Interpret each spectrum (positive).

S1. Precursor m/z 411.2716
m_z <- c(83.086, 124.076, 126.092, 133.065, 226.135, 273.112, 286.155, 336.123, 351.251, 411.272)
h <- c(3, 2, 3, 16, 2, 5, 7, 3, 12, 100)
Precursor loses C2H4O2 to 351.251. By mass alone: 126.092 C7H12NO+, 124.076 C7H10NO+, 83.086 C6H11+. Retention time: 226 s.

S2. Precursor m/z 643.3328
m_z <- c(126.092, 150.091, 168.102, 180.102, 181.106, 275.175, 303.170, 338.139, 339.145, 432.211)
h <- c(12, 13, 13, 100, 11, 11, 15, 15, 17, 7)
Ion C33H47N4O9+, likely [M+H]+ of C33H46N4O9; structure open. This scan alone may not settle the call. Retention time: 228 s.

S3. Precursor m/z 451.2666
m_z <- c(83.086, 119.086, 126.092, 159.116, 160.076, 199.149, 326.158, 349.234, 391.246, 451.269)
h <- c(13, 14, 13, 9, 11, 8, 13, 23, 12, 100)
Precursor loses C2H4O2 to 391.246. By mass alone: 160.076 C10H10NO+, 126.092 C7H12NO+, 119.086 C9H11+, 83.086 C6H11+. Retention time: 230 s.

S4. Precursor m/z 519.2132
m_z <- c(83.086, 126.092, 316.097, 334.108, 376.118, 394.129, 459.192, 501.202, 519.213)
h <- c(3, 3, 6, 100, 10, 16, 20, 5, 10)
Ranked ion formulas (unconfirmed): C29H31N2O7+ 0.65. Top candidate: [M+H]+ of C29H30N2O7. Assuming C29H31N2O7+: fragments: 501.202 C29H29N2O6+, 459.192 C27H27N2O5+, 394.129 C22H20NO6+, 376.118 C22H18NO5+, 334.108 C20H16NO4+, 316.097 C20H14NO3+. Precursor loses C2H4O2 to 459.192. Retention time: 233 s.

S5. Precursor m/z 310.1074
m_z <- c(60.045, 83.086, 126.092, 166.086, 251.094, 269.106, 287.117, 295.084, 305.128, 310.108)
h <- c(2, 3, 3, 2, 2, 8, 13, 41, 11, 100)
Tentative composition C18H16NO4+. Retention time: 234 s.

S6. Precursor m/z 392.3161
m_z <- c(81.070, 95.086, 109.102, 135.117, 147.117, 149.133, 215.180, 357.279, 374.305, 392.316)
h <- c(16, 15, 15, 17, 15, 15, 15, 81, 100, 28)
Peaks explained: 374.305 C24H40NO2+, 357.279 C24H37O2+, 135.117 C10H15+, 81.070 C6H9+. Tentatively CC(CCC(=O)O)C1CCC2C3C(O)CC4CC(N)CCC4(C)C3CCC12C or a related isomer (C24H41NO3, [M+H]+). Class: Steroids and steroid derivatives. Retention time: 236 s.
Possible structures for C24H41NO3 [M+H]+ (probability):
CC(CCC(=O)O)C1CCC2C3C(O)CC4CC(N)CCC4(C)C3CCC12C: 0.12
CC(CCC(=O)O)C1CCC2C3CCC4CC(N)CCC4(C)C3CC(O)C12C: 0.08
something else: 0.80

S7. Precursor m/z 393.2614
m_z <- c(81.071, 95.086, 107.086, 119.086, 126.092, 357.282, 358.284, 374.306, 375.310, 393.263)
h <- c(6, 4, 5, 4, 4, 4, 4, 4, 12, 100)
By mass alone: 126.092 C7H12NO+, 107.086 C8H11+, 81.071 C6H9+. Retention time: 241 s.

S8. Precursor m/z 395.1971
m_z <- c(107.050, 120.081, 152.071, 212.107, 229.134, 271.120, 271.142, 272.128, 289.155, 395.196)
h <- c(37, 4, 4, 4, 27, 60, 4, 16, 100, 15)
Peaks explained: 289.155 C16H21N2O3+, 272.128 C16H18NO3+, 229.134 C14H17N2O+, 107.050 C7H7O+. Ion C23H27N2O4+, likely [M+H]+ of C23H26N2O4; structure open. Retention time: 243 s.

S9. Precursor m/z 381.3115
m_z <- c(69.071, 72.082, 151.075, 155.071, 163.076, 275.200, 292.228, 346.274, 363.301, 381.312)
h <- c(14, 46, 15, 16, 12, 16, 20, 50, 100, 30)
Fragments: 363.301 C22H39N2O2+, 346.274 C22H36NO2+, 292.228 C18H30NO2+, 155.071 C8H11O3+, 151.075 C9H11O2+, 72.082 C4H10N+. Ion C22H41N2O3+, likely [M+H]+ of C22H40N2O3; structure open. Retention time: 248 s.

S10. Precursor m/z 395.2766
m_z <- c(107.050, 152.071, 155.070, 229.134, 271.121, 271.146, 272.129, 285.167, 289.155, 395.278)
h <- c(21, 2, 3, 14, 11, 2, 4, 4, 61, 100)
By mass alone: 155.070 C8H11O3+, 107.050 C7H7O+. Retention time: 249 s.

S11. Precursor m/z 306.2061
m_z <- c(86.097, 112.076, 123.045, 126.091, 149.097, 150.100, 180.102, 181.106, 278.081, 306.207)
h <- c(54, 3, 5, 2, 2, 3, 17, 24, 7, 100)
Tentative composition C18H28NO3+. Another ion of the same compound would help confirm this. Retention time: 250 s.

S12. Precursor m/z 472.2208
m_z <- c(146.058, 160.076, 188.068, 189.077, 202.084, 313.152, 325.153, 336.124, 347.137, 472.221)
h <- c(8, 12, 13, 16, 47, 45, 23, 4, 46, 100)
Peaks explained: 347.137 C19H20N2NaO3+, 202.084 C10H13NNaO2+. Tentative composition C26H31N3NaO4+. Retention time: 252 s.

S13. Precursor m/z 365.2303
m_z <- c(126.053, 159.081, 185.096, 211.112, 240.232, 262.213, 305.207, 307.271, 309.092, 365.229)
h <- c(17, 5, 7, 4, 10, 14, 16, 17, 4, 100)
No annotation. Retention time: 252 s.

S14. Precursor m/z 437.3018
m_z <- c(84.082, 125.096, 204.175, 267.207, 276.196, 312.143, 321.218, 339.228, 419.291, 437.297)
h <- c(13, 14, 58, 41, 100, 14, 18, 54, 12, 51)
Ranked ion formulas (unconfirmed): C24H41N2O5+ 0.87. Top candidate: [M+H]+ of C24H40N2O5. By mass alone: 125.096 C8H13O+, 84.082 C5H10N+. Retention time: 253 s.

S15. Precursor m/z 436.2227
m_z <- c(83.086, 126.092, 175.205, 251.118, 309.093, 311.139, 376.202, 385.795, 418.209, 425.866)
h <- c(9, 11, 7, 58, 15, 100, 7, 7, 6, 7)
Tentative composition C25H30N3O4+. Retention time: 255 s.

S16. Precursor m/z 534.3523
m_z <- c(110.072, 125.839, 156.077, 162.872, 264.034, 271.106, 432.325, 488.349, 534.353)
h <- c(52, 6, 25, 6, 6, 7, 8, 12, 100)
Ranked ion formulas (unconfirmed): C29H48N3O6+ 0.15. Precursor loses CH2O2 to 488.349. By mass alone: 156.077 C6H10N3O2+, 110.072 C5H8N3+. Retention time: 256 s.

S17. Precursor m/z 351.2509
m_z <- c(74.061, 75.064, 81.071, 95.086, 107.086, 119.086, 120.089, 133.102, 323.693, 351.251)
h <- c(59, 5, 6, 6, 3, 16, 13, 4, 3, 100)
By mass alone: 133.102 C10H13+, 119.086 C9H11+, 95.086 C7H11+, 81.071 C6H9+, 74.061 C3H8NO+. Retention time: 258 s.

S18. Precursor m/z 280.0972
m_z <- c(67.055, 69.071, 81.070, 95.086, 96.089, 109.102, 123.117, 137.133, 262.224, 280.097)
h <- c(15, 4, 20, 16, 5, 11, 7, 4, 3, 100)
Tentative composition C17H14NO3+. Another ion of the same compound would help confirm this. Retention time: 261 s.

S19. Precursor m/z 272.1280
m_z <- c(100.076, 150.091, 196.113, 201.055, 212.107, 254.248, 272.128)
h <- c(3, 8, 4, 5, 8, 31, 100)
Fragment formulas: 212.107 C14H14NO+, 150.091 C9H12NO+. Ion C16H18NO3+, likely [M+H]+ of C16H17NO3; structure open. Retention time: 262 s.

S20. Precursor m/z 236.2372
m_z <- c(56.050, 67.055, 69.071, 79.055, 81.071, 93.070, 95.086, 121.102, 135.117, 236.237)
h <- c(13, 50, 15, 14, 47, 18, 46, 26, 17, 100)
Assigned ions: 95.086 C7H11+, 81.071 C6H9+, 67.055 C5H7+. Ion C16H30N+, likely [M+H]+ of C16H29N; structure open. Retention time: 263 s.
Possible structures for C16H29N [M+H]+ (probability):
CCCCC=CC=CC=CCCCCCCN (in silico): 0.12
something else: 0.88

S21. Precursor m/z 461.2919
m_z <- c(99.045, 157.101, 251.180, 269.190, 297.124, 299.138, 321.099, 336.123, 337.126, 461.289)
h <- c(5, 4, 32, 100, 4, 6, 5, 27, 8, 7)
Fragment formulas: 269.190 C19H25O+, 251.180 C19H23+, 99.045 C5H7O2+. Ion C27H41O6+, likely [M+H]+ of C27H40O6; structure open. Class: Steroids and steroid derivatives. Retention time: 266 s.

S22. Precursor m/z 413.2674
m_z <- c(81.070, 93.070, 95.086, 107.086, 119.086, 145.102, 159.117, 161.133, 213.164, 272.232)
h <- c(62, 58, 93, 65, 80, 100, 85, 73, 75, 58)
By mass alone: 161.133 C12H17+, 159.117 C12H15+, 145.102 C11H13+, 119.086 C9H11+, 95.086 C7H11+. Retention time: 266 s.

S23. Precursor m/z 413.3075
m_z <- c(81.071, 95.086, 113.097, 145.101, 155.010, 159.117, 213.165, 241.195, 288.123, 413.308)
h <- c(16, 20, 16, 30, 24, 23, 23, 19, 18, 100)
By mass alone: 159.117 C12H15+, 145.101 C11H13+, 113.097 C7H13O+, 95.086 C7H11+, 81.071 C6H9+. Retention time: 267 s.

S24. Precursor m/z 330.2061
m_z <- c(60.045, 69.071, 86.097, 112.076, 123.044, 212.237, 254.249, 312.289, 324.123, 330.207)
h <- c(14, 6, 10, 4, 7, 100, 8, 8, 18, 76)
Main product ions: 123.044 C7H7O2+, 86.097 C5H12N+, 69.071 C5H9+, 60.045 C2H6NO+. Tentative composition C20H28NO3+. Some main peaks are unassigned, so the spectrum may be mixed. Retention time: 269 s.

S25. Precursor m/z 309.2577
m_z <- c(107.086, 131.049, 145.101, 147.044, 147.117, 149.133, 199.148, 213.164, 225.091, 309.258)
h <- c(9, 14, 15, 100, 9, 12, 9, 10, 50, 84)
Tentative composition C23H33+. This scan alone may not settle the call. Some main peaks are unassigned, so the spectrum may be mixed. Retention time: 269 s.

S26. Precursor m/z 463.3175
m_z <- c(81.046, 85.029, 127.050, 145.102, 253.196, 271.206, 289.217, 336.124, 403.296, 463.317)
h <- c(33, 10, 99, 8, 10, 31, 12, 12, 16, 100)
Tentative composition C29H44NaO3+. Another ion of the same compound would help confirm this. Retention time: 270 s.

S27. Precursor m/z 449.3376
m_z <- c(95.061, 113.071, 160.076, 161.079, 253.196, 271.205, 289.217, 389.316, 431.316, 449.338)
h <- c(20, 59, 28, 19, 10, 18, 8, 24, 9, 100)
Peaks explained: 160.076 C10H10NO+, 113.071 C5H9N2O+. Tentative composition C26H45N2O4+. Retention time: 270 s.

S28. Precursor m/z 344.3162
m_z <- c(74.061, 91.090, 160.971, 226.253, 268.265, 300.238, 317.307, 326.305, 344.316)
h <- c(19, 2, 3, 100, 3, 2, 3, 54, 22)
Fragment formulas: 326.305 C20H40NO2+, 226.253 C15H32N+, 74.061 C3H8NO+. A weak lead: Cer 20:0;O2, C20H41NO3, [M+H]+. Retention time: 271 s.

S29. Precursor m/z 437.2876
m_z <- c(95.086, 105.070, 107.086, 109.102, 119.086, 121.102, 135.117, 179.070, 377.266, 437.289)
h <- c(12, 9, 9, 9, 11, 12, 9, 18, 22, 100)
Precursor loses C2H4O2 to 377.266. By mass alone: 121.102 C9H13+, 119.086 C9H11+, 109.102 C8H13+, 107.086 C8H11+, 95.086 C7H11+. Retention time: 273 s.

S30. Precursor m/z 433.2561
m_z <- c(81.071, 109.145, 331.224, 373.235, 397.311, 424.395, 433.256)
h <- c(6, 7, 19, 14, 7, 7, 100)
Fragments: 373.235 C21H34NaO4+, 81.071 C6H9+. Ion C23H38NaO6+, likely [M+Na]+ of C23H38O6; structure open. Retention time: 276 s.

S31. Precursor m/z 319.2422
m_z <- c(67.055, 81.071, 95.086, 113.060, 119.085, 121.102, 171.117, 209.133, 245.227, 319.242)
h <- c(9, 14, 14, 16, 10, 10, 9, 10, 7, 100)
Tentative composition C24H31+. Another ion of the same compound would help confirm this. Retention time: 277 s.

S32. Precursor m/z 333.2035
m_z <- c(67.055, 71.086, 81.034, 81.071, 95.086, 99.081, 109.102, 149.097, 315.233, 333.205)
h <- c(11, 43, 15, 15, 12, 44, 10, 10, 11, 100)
Tentative composition C18H30NaO4+. This spectrum alone may not be enough to confirm it. Retention time: 280 s.

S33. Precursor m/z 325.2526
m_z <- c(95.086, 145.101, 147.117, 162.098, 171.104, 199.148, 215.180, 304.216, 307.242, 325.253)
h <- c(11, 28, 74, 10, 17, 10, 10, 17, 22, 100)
Ion formula C23H33O+; adduct and structure open. This scan alone may not settle the call. Retention time: 281 s.

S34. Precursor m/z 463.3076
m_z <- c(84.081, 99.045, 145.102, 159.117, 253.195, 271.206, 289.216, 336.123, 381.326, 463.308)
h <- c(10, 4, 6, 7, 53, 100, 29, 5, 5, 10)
Assigned ions: 271.206 C19H27O+, 253.195 C19H25+. Ion C27H43O6+, likely [M+H]+ of C27H42O6; structure open. Retention time: 289 s.

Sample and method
Sample origin: Homo sapiens
Mass spectrometer: Q Exactive
Clinical group: rheumatoid arthritis
Treatment: anti-inflammatory diet
Time: visit T3
Extract: methanol-water (1:1)
Method: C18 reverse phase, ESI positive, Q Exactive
Material: feces
Title: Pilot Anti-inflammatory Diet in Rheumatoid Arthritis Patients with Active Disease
Keywords: rheumatoid arthritis, diet
